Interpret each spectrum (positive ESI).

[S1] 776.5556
184.0970 (3), 294.3235 (3), 385.3085 (36, C26H41O2+), 392.3160 (100, C24H42NO3+), 508.2870 (1), 635.6133 (3), 651.6163 (4), 652.6198 (3), 732.5887 (3), 733.5641 (1), 758.5994 (13)
Call: Composition C45H79NO7P+; not identified further. Likely class: Glycerophospholipids. This scan alone may not settle the call. Estimated probability 0.92. It comes off at 21.4 min.

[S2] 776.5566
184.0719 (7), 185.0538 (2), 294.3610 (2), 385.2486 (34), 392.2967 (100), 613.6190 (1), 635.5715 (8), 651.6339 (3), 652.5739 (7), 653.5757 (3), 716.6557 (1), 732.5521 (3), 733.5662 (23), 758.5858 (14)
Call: Composition C45H79NO7P+; not identified further. This scan alone may not settle the call. It comes off at 21.6 min.

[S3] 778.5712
294.3533 (4), 361.3330 (3), 387.4295 (52), 388.3372 (3), 392.3281 (100, C21H47NO3P+), 393.1857 (4), 418.2749 (14, C28H36NO2+), 510.2679 (2), 637.5322 (7, C39H74O4P+ (loss of C6H7NO3)), 760.5771 (15), 761.5356 (2)
Call: Best ion formula, uncertain: C45H81NO7P+. It comes off at 21.8 min.

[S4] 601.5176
93.0697 (6, C7H9+), 95.0853 (28, C7H11+), 97.1010 (9, C7H13+), 107.0854 (6, C8H11+), 109.1011 (21, C8H13+), 111.1168 (5, C8H15+), 121.1012 (15, C9H13+), 123.1168 (12, C9H15+), 133.1013 (5, C10H13+), 135.1169 (14, C10H15+), 137.1325 (8, C10H17+), 149.1326 (10, C11H17+), 151.1483 (5, C11H19+), 161.1326 (5, C12H17+), 163.1483 (6, C12H19+), 175.1483 (5, C13H19+), 245.2264 (6, C18H29+), 263.2370 (17, C18H31O+), 265.2529 (8, C18H33O+), 527.4826 (13, C36H63O2+ (loss of C3H6O2)), 545.4931 (20, C36H65O3+ (loss of C3H4O)), 601.5190 (100, C39H69O4+ precursor)
Call: Ion C39H69O4+, likely [M+H-H2O]+ of C39H70O5; structure open. Estimated probability 0.85. It comes off at 22.3 min.

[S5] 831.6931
124.9998 (4), 184.0733 (100, C5H15NO4P+), 185.0770 (9)
Call: Ion C47H96N2O7P+, likely [M+H]+ of C47H95N2O7P; structure open. Estimated probability 0.85. It comes off at 22.4 min.

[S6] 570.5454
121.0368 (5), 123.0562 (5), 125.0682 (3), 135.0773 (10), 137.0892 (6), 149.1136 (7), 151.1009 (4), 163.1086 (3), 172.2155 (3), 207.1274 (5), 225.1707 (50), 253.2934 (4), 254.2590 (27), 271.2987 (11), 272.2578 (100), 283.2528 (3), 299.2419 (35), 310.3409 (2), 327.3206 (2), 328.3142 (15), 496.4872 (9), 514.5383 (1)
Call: Best ion formula, uncertain: C35H72NO4+. This scan alone may not settle the call. It comes off at 22.5 min.

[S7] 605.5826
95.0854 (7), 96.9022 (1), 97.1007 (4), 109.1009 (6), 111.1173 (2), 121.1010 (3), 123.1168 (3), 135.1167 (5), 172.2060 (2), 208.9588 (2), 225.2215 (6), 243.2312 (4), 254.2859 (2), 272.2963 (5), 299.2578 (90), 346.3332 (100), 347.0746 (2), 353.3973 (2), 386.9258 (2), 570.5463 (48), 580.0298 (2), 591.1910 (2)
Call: Mass differences fit H2O + NH3 to 570.5463. Fragments with one fitting formula: 109.1009 C8H13+, 95.0854 C7H11+. Formula: undetermined. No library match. It comes off at 22.5 min.

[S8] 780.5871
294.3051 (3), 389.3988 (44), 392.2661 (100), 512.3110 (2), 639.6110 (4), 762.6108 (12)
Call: Best ion formula, uncertain: C45H83NO7P+. This scan alone may not settle the call. It comes off at 22.6 min.

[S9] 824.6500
184.0376 (100, C4H11NO5P+), 184.9287 (4), 538.5459 (2), 641.6301 (1), 683.6360 (1), 764.6799 (4), 765.6386 (10, C46H88NO5P+•), 766.5920 (2)
Call: Ion C48H91NO7P+, likely [M+H]+ of C48H90NO7P; structure open. This scan alone may not settle the call. Estimated probability 0.77. It comes off at 22.8 min.

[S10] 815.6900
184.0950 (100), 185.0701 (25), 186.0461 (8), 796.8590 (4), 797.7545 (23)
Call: Best ion formula, uncertain: C47H94N2O6P+. What was isolated is the M+2 isotope of that ion. It comes off at 23.1 min.

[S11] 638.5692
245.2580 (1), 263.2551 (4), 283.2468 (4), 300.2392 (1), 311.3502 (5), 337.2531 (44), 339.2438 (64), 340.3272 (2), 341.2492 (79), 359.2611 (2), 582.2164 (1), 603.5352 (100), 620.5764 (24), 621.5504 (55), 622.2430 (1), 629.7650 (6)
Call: Ion C39H76NO5+, likely [M+NH4]+ of C39H72O5; structure open. It comes off at 23.4 min.

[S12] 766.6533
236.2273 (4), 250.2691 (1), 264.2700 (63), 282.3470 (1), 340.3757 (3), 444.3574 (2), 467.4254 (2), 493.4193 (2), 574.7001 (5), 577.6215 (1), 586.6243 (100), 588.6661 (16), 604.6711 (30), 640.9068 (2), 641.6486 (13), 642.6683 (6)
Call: Composition C46H88NO7+; not identified further. This scan alone may not settle the call. It comes off at 23.5 min.

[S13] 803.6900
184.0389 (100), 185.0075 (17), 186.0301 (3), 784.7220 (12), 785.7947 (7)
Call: Best ion formula, uncertain: C46H94N2O6P+. What was isolated is the M+2 isotope of that ion. It comes off at 23.8 min.

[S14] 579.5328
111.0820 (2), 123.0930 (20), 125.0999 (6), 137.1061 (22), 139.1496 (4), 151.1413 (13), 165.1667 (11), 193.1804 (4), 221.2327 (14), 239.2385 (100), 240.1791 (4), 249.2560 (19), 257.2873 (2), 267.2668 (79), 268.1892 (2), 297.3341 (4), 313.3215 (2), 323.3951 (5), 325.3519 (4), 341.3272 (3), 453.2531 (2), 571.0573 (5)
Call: Composition C37H71O4+; not identified further. This scan alone may not settle the call. It comes off at 24.0 min.

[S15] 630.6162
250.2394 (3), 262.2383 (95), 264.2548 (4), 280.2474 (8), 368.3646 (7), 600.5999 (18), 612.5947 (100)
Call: Best ion formula, uncertain: C42H80NO2+. This scan alone may not settle the call. Some main peaks are unassigned, so the spectrum may be mixed. It comes off at 24.5 min.

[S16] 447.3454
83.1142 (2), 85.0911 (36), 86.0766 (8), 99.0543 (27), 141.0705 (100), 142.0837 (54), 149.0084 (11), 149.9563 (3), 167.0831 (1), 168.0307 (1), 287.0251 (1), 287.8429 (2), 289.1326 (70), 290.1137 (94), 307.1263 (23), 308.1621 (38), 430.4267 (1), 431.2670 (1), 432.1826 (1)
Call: Best ion formula, uncertain: C28H47O4+. Some main peaks are unassigned, so the spectrum may be mixed. It comes off at 24.6 min.

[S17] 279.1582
97.0647 (1), 128.9536 (2), 148.8697 (1), 149.0233 (100, C8H5O3+ (loss of C8H18O)), 262.1808 (5)
Call: Ion C16H23O4+, likely [M+H]+ of C16H22O4; structure open. Likely class: Benzene and substituted derivatives. Estimated probability 0.98. It comes off at 24.7 min.
Structure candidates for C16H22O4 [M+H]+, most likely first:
Dibutyl phthalate, CCCCOC(=O)c1ccccc1C(=O)OCCCC 30%
Diisobutyl phthalate, CC(C)COC(=O)c1ccccc1C(=O)OCC(C)C 11%
MEHP, CCCCC(CC)COC(=O)c1ccccc1C(=O)O 7%
Octyl hydrogen phthalate, CCCCCCCCOC(=O)c1ccccc1C(=O)O 5%
not listed 47%

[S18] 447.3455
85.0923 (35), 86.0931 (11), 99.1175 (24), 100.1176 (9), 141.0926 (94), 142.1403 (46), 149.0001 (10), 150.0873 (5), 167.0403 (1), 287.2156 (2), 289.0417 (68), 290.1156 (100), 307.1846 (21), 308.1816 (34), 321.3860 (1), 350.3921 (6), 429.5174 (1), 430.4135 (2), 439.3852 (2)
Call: Best ion formula, uncertain: C28H47O4+. This scan alone may not settle the call. Some main peaks are unassigned, so the spectrum may be mixed. It comes off at 24.7 min.

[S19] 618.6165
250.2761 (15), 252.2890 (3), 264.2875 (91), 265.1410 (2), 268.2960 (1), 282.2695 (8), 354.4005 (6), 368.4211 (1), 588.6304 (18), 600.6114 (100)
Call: Best ion formula, uncertain: C41H80NO2+. This scan alone may not settle the call. Some main peaks are unassigned, so the spectrum may be mixed. It comes off at 24.8 min.

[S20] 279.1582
128.9538 (3), 149.0232 (100, C8H5O3+ (loss of C8H18O)), 165.0700 (1), 262.1801 (5)
Call: Ion C16H23O4+, likely [M+H]+ of C16H22O4; structure open. Likely class: Benzene and substituted derivatives. Estimated probability 0.98. It comes off at 25.0 min.
Structure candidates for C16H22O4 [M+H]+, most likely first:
Dibutyl phthalate, CCCCOC(=O)c1ccccc1C(=O)OCCCC 30%
Diisobutyl phthalate, CC(C)COC(=O)c1ccccc1C(=O)OCC(C)C 11%
MEHP, CCCCC(CC)COC(=O)c1ccccc1C(=O)O 7%
Octyl hydrogen phthalate, CCCCCCCCOC(=O)c1ccccc1C(=O)O 5%
not listed 47%

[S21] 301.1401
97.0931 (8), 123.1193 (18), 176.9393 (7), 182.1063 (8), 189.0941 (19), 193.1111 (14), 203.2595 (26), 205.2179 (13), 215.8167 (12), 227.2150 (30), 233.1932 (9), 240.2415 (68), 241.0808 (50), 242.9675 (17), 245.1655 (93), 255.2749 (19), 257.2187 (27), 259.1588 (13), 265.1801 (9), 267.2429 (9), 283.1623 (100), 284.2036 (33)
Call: Best ion formula, uncertain: C16H22NaO4+. This scan alone may not settle the call. Some main peaks are unassigned, so the spectrum may be mixed. It comes off at 25.0 min.

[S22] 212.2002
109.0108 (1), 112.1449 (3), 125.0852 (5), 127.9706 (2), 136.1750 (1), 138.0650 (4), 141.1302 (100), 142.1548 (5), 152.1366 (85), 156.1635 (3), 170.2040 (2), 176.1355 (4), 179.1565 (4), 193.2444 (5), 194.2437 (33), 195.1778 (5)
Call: Best ion formula, uncertain: C13H26NO+. Some main peaks are unassigned, so the spectrum may be mixed. It comes off at 25.3 min.

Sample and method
Organism: Homo sapiens
MS platform: LTQ Velos ETD
Sample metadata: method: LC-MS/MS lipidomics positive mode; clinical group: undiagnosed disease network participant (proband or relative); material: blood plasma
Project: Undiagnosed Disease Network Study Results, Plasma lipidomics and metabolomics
